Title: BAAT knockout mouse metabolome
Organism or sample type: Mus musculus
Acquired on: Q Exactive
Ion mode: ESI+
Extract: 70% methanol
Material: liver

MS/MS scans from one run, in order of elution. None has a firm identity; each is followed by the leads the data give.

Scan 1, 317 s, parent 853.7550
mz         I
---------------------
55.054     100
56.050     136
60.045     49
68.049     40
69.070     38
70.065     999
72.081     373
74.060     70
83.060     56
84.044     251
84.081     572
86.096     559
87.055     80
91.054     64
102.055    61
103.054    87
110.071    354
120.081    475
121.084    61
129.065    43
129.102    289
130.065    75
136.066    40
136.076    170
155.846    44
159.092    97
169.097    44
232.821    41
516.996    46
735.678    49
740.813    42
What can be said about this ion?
Low-mass fragments fit 159.092 C10H11N2+, 136.076 C8H10NO+, 130.065 C9H8N+, 110.071 C5H8N3+, 103.054 C8H7+, 102.055 C4H8NO2+, 91.054 C7H7+, 87.055 C3H7N2O+, 86.096 C5H12N+, 84.081 C5H10N+, 84.044 C4H6NO+, 83.060 C4H7N2+, 74.060 C3H8NO+, 72.081 C4H10N+, 70.065 C4H8N+, 56.050 C3H6N+, 55.054 C4H7+. Commonly read as 136.076 (tyrosine immonium), 110.071 (histidine immonium), 86.096 (leucine or isoleucine immonium), though other structures fit.

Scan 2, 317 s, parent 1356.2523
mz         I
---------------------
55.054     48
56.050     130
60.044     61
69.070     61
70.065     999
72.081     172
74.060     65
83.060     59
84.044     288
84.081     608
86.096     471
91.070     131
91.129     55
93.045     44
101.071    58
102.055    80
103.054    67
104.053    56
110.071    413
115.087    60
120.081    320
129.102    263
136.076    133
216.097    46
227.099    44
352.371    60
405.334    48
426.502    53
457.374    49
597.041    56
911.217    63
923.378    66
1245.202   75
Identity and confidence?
Low-mass fragments fit 136.076 C8H10NO+, 115.087 C5H11N2O+, 110.071 C5H8N3+, 103.054 C8H7+, 102.055 C4H8NO2+, 101.071 C4H9N2O+, 86.096 C5H12N+, 84.081 C5H10N+, 84.044 C4H6NO+, 83.060 C4H7N2+, 74.060 C3H8NO+, 72.081 C4H10N+, 70.065 C4H8N+, 69.070 C5H9+, 60.044 C2H6NO+, 56.050 C3H6N+. Commonly read as 110.071 (histidine immonium), 86.096 (leucine or isoleucine immonium), 84.081 (lysine or pipecolate immonium), though other structures fit.

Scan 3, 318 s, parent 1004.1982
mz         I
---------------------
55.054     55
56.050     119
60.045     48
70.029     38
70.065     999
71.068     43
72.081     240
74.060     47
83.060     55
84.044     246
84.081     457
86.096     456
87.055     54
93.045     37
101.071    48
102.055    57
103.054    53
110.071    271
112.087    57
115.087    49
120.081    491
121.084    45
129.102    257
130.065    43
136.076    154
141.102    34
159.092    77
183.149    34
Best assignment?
Low-mass fragments fit 159.092 C10H11N2+, 136.076 C8H10NO+, 112.087 C5H10N3+, 110.071 C5H8N3+, 103.054 C8H7+, 102.055 C4H8NO2+, 87.055 C3H7N2O+, 86.096 C5H12N+, 84.081 C5H10N+, 84.044 C4H6NO+, 83.060 C4H7N2+, 72.081 C4H10N+, 70.065 C4H8N+, 56.050 C3H6N+, 55.054 C4H7+. Commonly read as 136.076 (tyrosine immonium), 110.071 (histidine immonium), 86.096 (leucine or isoleucine immonium), though other structures fit.

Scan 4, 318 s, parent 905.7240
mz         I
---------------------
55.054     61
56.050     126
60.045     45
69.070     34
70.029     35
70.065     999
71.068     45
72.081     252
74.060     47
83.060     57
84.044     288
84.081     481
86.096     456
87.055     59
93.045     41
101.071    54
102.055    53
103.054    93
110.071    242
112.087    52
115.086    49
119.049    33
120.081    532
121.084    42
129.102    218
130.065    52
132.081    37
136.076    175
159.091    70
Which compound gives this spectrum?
Low-mass fragments fit 159.091 C10H11N2+, 136.076 C8H10NO+, 130.065 C9H8N+, 112.087 C5H10N3+, 110.071 C5H8N3+, 103.054 C8H7+, 102.055 C4H8NO2+, 101.071 C4H9N2O+, 87.055 C3H7N2O+, 86.096 C5H12N+, 84.081 C5H10N+, 84.044 C4H6NO+, 83.060 C4H7N2+, 72.081 C4H10N+, 70.065 C4H8N+, 56.050 C3H6N+, 55.054 C4H7+. Commonly read as 136.076 (tyrosine immonium), 110.071 (histidine immonium), 86.096 (leucine or isoleucine immonium), though other structures fit.

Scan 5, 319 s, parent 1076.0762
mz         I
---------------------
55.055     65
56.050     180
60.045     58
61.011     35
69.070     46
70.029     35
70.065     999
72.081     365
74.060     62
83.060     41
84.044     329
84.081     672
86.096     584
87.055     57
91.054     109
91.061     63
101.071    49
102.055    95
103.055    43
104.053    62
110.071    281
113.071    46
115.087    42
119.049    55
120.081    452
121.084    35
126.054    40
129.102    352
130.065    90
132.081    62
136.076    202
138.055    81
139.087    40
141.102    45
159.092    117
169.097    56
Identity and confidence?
Low-mass fragments fit 169.097 C8H13N2O2+, 159.092 C10H11N2+, 138.055 C7H8NO2+, 136.076 C8H10NO+, 132.081 C9H10N+, 130.065 C9H8N+, 110.071 C5H8N3+, 102.055 C4H8NO2+, 91.054 C7H7+, 87.055 C3H7N2O+, 86.096 C5H12N+, 84.081 C5H10N+, 84.044 C4H6NO+, 74.060 C3H8NO+, 72.081 C4H10N+, 70.065 C4H8N+, 60.045 C2H6NO+, 56.050 C3H6N+, 55.055 C4H7+. Commonly read as 136.076 (tyrosine immonium), 110.071 (histidine immonium), 86.096 (leucine or isoleucine immonium), though other structures fit.

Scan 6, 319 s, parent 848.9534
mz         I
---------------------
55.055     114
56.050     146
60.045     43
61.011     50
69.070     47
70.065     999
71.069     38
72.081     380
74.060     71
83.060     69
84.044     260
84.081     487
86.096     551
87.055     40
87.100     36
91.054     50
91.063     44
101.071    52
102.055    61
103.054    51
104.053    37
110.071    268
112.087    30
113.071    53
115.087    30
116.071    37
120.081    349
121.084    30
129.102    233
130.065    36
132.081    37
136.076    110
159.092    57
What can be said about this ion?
Low-mass fragments fit 159.092 C10H11N2+, 136.076 C8H10NO+, 113.071 C5H9N2O+, 110.071 C5H8N3+, 103.054 C8H7+, 102.055 C4H8NO2+, 101.071 C4H9N2O+, 91.054 C7H7+, 86.096 C5H12N+, 84.081 C5H10N+, 84.044 C4H6NO+, 83.060 C4H7N2+, 74.060 C3H8NO+, 72.081 C4H10N+, 70.065 C4H8N+, 56.050 C3H6N+, 55.055 C4H7+. Commonly read as 110.071 (histidine immonium), 86.096 (leucine or isoleucine immonium), 84.081 (lysine or pipecolate immonium), though other structures fit.

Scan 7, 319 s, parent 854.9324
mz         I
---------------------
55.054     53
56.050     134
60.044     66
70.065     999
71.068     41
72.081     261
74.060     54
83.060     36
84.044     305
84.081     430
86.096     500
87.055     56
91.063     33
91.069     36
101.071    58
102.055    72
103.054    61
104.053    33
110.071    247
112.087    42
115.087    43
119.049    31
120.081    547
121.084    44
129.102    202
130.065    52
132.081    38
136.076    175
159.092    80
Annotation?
Low-mass fragments fit 159.092 C10H11N2+, 136.076 C8H10NO+, 130.065 C9H8N+, 110.071 C5H8N3+, 103.054 C8H7+, 102.055 C4H8NO2+, 101.071 C4H9N2O+, 87.055 C3H7N2O+, 86.096 C5H12N+, 84.081 C5H10N+, 84.044 C4H6NO+, 74.060 C3H8NO+, 72.081 C4H10N+, 70.065 C4H8N+, 60.044 C2H6NO+, 56.050 C3H6N+, 55.054 C4H7+. Commonly read as 136.076 (tyrosine immonium), 110.071 (histidine immonium), 86.096 (leucine or isoleucine immonium), though other structures fit.

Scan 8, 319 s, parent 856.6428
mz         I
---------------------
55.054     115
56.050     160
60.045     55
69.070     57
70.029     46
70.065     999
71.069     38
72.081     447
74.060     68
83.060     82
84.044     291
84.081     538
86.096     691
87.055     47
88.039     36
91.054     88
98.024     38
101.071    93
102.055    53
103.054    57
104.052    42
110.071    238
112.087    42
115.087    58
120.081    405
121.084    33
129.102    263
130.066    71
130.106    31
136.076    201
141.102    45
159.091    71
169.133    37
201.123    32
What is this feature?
Low-mass fragments fit 159.091 C10H11N2+, 136.076 C8H10NO+, 130.066 C9H8N+, 115.087 C5H11N2O+, 110.071 C5H8N3+, 103.054 C8H7+, 102.055 C4H8NO2+, 101.071 C4H9N2O+, 91.054 C7H7+, 86.096 C5H12N+, 84.081 C5H10N+, 84.044 C4H6NO+, 83.060 C4H7N2+, 74.060 C3H8NO+, 72.081 C4H10N+, 70.065 C4H8N+, 69.070 C5H9+, 60.045 C2H6NO+, 56.050 C3H6N+, 55.054 C4H7+. Commonly read as 136.076 (tyrosine immonium), 110.071 (histidine immonium), 86.096 (leucine or isoleucine immonium), though other structures fit.

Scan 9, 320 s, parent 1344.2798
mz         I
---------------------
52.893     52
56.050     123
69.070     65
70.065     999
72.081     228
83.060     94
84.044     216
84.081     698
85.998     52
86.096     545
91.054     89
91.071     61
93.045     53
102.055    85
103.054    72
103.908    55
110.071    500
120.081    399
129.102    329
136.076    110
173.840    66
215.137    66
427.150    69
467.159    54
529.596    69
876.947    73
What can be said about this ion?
Low-mass fragments fit 136.076 C8H10NO+, 110.071 C5H8N3+, 103.054 C8H7+, 102.055 C4H8NO2+, 93.045 C5H5N2+, 91.054 C7H7+, 86.096 C5H12N+, 84.081 C5H10N+, 84.044 C4H6NO+, 83.060 C4H7N2+, 72.081 C4H10N+, 70.065 C4H8N+, 69.070 C5H9+, 56.050 C3H6N+. Commonly read as 110.071 (histidine immonium), 86.096 (leucine or isoleucine immonium), 84.081 (lysine or pipecolate immonium), though other structures fit.

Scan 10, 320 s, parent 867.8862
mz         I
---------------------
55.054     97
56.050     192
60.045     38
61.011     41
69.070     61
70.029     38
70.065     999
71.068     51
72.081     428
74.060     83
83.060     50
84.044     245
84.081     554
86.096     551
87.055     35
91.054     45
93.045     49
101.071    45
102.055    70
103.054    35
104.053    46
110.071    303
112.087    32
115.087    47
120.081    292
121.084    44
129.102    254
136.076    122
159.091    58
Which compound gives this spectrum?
Low-mass fragments fit 159.091 C10H11N2+, 136.076 C8H10NO+, 110.071 C5H8N3+, 102.055 C4H8NO2+, 86.096 C5H12N+, 84.081 C5H10N+, 84.044 C4H6NO+, 74.060 C3H8NO+, 72.081 C4H10N+, 70.065 C4H8N+, 69.070 C5H9+, 56.050 C3H6N+, 55.054 C4H7+. Commonly read as 110.071 (histidine immonium), 86.096 (leucine or isoleucine immonium), 84.081 (lysine or pipecolate immonium), though other structures fit.

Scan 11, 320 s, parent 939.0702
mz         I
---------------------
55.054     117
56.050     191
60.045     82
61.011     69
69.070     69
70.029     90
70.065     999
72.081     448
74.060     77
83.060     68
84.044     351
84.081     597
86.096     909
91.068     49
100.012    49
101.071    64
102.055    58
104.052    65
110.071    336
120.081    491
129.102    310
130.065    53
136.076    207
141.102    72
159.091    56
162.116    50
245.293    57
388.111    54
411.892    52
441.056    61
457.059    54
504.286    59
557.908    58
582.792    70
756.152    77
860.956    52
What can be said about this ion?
Low-mass fragments fit 136.076 C8H10NO+, 130.065 C9H8N+, 110.071 C5H8N3+, 102.055 C4H8NO2+, 101.071 C4H9N2O+, 86.096 C5H12N+, 84.081 C5H10N+, 84.044 C4H6NO+, 83.060 C4H7N2+, 74.060 C3H8NO+, 72.081 C4H10N+, 70.065 C4H8N+, 70.029 C3H4NO+, 69.070 C5H9+, 60.045 C2H6NO+, 56.050 C3H6N+, 55.054 C4H7+. Commonly read as 136.076 (tyrosine immonium), 110.071 (histidine immonium), 86.096 (leucine or isoleucine immonium), though other structures fit.

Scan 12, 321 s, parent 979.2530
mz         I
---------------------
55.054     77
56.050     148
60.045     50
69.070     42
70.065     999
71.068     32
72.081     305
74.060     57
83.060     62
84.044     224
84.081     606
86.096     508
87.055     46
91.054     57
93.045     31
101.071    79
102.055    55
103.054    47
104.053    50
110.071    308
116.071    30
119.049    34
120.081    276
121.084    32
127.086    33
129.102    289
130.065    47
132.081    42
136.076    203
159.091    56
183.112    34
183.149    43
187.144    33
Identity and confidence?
Low-mass fragments fit 159.091 C10H11N2+, 136.076 C8H10NO+, 110.071 C5H8N3+, 102.055 C4H8NO2+, 101.071 C4H9N2O+, 91.054 C7H7+, 86.096 C5H12N+, 84.081 C5H10N+, 84.044 C4H6NO+, 83.060 C4H7N2+, 74.060 C3H8NO+, 72.081 C4H10N+, 70.065 C4H8N+, 60.045 C2H6NO+, 56.050 C3H6N+, 55.054 C4H7+. Commonly read as 136.076 (tyrosine immonium), 110.071 (histidine immonium), 86.096 (leucine or isoleucine immonium), though other structures fit.

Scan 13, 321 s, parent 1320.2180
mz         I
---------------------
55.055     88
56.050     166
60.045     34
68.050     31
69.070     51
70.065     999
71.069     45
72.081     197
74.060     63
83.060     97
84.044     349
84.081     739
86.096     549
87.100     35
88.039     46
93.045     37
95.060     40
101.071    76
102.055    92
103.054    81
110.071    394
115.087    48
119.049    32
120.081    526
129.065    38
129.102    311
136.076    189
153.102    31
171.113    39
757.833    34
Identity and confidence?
Low-mass fragments fit 136.076 C8H10NO+, 110.071 C5H8N3+, 103.054 C8H7+, 102.055 C4H8NO2+, 101.071 C4H9N2O+, 86.096 C5H12N+, 84.081 C5H10N+, 84.044 C4H6NO+, 83.060 C4H7N2+, 74.060 C3H8NO+, 72.081 C4H10N+, 70.065 C4H8N+, 69.070 C5H9+, 56.050 C3H6N+, 55.055 C4H7+. Commonly read as 136.076 (tyrosine immonium), 110.071 (histidine immonium), 86.096 (leucine or isoleucine immonium), though other structures fit.

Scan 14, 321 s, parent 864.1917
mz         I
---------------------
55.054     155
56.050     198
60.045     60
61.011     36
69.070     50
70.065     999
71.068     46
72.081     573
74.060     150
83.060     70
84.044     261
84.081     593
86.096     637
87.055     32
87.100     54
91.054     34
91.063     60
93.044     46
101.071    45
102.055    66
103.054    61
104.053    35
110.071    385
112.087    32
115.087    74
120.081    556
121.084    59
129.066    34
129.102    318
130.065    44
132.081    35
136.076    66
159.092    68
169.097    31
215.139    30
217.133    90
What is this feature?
Low-mass fragments fit 159.092 C10H11N2+, 136.076 C8H10NO+, 115.087 C5H11N2O+, 110.071 C5H8N3+, 103.054 C8H7+, 102.055 C4H8NO2+, 86.096 C5H12N+, 84.081 C5H10N+, 84.044 C4H6NO+, 83.060 C4H7N2+, 74.060 C3H8NO+, 72.081 C4H10N+, 70.065 C4H8N+, 60.045 C2H6NO+, 56.050 C3H6N+, 55.054 C4H7+. Commonly read as 110.071 (histidine immonium), 86.096 (leucine or isoleucine immonium), 84.081 (lysine or pipecolate immonium), though other structures fit.

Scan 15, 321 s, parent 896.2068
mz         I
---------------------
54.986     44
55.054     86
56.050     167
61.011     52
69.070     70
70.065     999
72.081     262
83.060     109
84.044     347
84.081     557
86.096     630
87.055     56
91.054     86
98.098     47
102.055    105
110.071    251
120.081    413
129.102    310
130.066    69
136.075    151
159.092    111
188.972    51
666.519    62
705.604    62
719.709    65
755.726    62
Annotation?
Low-mass fragments fit 159.092 C10H11N2+, 136.075 C8H10NO+, 130.066 C9H8N+, 110.071 C5H8N3+, 102.055 C4H8NO2+, 91.054 C7H7+, 87.055 C3H7N2O+, 86.096 C5H12N+, 84.081 C5H10N+, 84.044 C4H6NO+, 83.060 C4H7N2+, 72.081 C4H10N+, 70.065 C4H8N+, 69.070 C5H9+, 56.050 C3H6N+, 55.054 C4H7+. Commonly read as 136.075 (tyrosine immonium), 110.071 (histidine immonium), 86.096 (leucine or isoleucine immonium), though other structures fit.

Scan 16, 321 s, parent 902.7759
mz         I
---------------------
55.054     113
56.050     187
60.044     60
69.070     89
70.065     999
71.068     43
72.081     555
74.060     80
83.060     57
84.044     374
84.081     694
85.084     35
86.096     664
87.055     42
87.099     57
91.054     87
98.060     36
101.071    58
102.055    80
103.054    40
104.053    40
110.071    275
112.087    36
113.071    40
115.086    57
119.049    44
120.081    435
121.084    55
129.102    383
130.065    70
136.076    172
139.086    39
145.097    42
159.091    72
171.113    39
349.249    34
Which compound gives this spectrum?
Low-mass fragments fit 159.091 C10H11N2+, 136.076 C8H10NO+, 130.065 C9H8N+, 115.086 C5H11N2O+, 110.071 C5H8N3+, 102.055 C4H8NO2+, 101.071 C4H9N2O+, 91.054 C7H7+, 86.096 C5H12N+, 84.081 C5H10N+, 84.044 C4H6NO+, 83.060 C4H7N2+, 74.060 C3H8NO+, 72.081 C4H10N+, 70.065 C4H8N+, 69.070 C5H9+, 60.044 C2H6NO+, 56.050 C3H6N+, 55.054 C4H7+. Commonly read as 136.076 (tyrosine immonium), 110.071 (histidine immonium), 86.096 (leucine or isoleucine immonium), though other structures fit.
